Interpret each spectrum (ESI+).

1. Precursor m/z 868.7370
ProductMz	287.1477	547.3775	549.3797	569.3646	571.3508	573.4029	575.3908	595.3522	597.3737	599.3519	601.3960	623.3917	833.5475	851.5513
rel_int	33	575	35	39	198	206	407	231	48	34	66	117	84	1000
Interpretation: Tentative composition C55H98NO6+. Some main peaks are unassigned, so the spectrum may be mixed. tR 1592 s.

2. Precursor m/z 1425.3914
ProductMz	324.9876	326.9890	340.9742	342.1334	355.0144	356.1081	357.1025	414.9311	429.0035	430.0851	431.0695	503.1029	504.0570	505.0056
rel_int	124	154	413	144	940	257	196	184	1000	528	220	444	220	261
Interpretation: Reads as siloxane background ion. This scan alone may not settle the call. Estimated probability 0.93. tR 1597 s.

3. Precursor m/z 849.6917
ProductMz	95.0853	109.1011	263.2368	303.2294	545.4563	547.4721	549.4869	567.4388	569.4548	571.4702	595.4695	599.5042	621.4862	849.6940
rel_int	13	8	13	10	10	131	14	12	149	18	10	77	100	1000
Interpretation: Tentative composition C53H94NaO6+. tR 1603 s.
Peak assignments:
  849.6940 C53H94NaO6+ (precursor)
  621.4862 C39H66NaO4+
  599.5042 C39H67O4+
  595.4695 C37H64NaO4+
  547.4721 C35H63O4+
  545.4563 C35H61O4+
  303.2294 C18H32NaO2+
  263.2368 C18H31O+
  109.1011 C8H13+
  95.0853 C7H11+

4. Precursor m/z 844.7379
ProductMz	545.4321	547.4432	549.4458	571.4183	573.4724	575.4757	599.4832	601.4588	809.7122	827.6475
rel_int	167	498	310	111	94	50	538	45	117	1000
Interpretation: Tentative composition C53H98NO6+. Some main peaks are unassigned, so the spectrum may be mixed. tR 1607 s.

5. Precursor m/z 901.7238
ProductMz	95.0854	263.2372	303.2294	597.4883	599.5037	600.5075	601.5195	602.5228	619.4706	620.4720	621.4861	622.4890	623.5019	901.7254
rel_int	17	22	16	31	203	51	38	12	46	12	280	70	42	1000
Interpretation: Tentative composition C57H98NaO6+. tR 1607 s.
Peak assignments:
  901.7254 C57H98NaO6+ (precursor)
  601.5195 C39H69O4+
  599.5037 C39H67O4+
  597.4883 C39H65O4+
  303.2294 C18H32NaO2+
  263.2372 C18H31O+
  95.0854 C7H11+

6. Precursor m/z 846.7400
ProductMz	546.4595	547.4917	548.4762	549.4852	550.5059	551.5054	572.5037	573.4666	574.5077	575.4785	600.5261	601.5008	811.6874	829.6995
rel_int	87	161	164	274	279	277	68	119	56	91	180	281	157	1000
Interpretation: Tentative composition C53H98NO6+. What was isolated is the M+2 isotope of that ion. tR 1609 s.

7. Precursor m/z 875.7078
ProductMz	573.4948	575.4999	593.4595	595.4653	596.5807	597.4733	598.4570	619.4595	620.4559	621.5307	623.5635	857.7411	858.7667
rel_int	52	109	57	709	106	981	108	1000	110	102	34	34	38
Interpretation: Composition C55H96NaO6+; not identified further. This scan alone may not settle the call. tR 1614 s.

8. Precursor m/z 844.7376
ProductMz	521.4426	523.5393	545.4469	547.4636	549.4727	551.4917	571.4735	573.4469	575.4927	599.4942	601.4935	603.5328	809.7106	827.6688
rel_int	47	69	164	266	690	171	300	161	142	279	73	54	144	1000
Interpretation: Composition C53H98NO6+; not identified further. tR 1616 s.

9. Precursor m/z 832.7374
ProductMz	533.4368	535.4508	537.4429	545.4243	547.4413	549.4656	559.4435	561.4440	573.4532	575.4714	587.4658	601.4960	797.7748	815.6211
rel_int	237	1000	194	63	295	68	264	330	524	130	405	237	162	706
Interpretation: Tentative composition C52H98NO6+. Some main peaks are unassigned, so the spectrum may be mixed. tR 1616 s.

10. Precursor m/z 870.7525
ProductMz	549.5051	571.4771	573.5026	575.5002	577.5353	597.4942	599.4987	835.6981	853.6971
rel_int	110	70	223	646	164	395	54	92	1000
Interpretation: Composition C55H100NO6+; not identified further. tR 1617 s.

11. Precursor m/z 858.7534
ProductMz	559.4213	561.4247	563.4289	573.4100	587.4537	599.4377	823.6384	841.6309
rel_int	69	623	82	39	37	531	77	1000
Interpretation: Composition C54H100NO6+; not identified further. This scan alone may not settle the call. Some main peaks are unassigned, so the spectrum may be mixed. tR 1618 s.

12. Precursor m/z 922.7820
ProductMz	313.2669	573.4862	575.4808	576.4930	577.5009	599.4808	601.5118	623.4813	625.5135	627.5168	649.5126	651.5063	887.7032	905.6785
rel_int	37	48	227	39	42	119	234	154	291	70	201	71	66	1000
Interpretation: Tentative composition C59H104NO6+. Some main peaks are unassigned, so the spectrum may be mixed. tR 1620 s.

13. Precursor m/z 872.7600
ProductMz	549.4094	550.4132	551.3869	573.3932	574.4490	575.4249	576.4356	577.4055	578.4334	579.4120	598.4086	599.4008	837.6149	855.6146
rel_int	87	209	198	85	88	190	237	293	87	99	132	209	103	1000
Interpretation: Tentative composition C55H100NO6+. What was isolated is the M+2 isotope of that ion. tR 1620 s.

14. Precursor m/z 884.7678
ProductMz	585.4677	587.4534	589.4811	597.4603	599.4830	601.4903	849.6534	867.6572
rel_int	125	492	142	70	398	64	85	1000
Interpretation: Tentative composition C56H102NO6+. Some main peaks are unassigned, so the spectrum may be mixed. tR 1620 s.

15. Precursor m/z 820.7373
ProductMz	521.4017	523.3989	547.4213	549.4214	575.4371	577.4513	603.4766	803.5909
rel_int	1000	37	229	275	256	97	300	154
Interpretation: Composition C51H98NO6+; not identified further. This scan alone may not settle the call. Some main peaks are unassigned, so the spectrum may be mixed. tR 1624 s.

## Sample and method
Sample origin: Homo sapiens
MS platform: LTQ Velos ETD
Clinical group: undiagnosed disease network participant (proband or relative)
Material: blood plasma
Method: LC-MS/MS lipidomics, positive mode
Dataset: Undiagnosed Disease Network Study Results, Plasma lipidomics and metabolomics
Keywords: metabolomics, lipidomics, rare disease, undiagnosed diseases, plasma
